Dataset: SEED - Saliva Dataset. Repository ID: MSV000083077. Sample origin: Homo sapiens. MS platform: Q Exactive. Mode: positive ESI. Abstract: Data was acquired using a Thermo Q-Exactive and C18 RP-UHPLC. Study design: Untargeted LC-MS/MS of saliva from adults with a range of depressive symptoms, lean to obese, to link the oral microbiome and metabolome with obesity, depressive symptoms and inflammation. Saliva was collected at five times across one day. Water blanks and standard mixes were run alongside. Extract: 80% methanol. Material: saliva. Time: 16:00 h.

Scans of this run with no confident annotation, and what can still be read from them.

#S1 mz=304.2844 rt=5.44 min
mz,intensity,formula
59.0497,147,C3H7O+
69.0340,30,C4H5O+
74.0602,33,C3H8NO+
88.0761,76,C4H10NO+
90.9768,30,
98.9280,25,
103.0755,52,C5H11O2+
111.0441,33,
122.0812,135,C4H12NO3+
141.0546,38,
184.0928,32,
209.0471,35,
256.2645,377,C16H34NO+ (loss of CH4O2)
304.2845,999,C17H38NO3+ (precursor)
Interpretation: Composition C17H38NO3+; not identified further. Class: Organonitrogen compounds. A better scan would help confirm this. (p = 0.93).
Chance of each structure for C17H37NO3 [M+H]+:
N,N-bis(2-hydroxyethyl)tridecan-1-amine oxide, CCCCCCCCCCCCC[N+]([O-])(CCO)CCO, p=0.44
other, p=0.56

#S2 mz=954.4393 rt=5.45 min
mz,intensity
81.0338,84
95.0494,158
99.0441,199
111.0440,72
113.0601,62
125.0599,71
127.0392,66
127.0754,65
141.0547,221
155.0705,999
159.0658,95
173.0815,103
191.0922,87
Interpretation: Low-mass fragments fit 159.0658 C7H11O4+, 155.0705 C8H11O3+, 141.0547 C7H9O3+, 127.0754 C7H11O2+, 127.0392 C6H7O3+, 125.0599 C7H9O2+, 113.0601 C6H9O2+, 111.0440 C6H7O2+, 99.0441 C5H7O2+, 95.0494 C6H7O+, 81.0338 C5H5O+.

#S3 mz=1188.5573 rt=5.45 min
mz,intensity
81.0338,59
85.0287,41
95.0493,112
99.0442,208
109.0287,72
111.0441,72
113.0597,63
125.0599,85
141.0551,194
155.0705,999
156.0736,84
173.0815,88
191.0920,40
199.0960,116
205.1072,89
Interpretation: Low-mass fragments fit 155.0705 C8H11O3+, 141.0551 C7H9O3+, 125.0599 C7H9O2+, 113.0597 C6H9O2+, 111.0441 C6H7O2+, 109.0287 C6H5O2+, 99.0442 C5H7O2+, 95.0493 C6H7O+, 81.0338 C5H5O+.
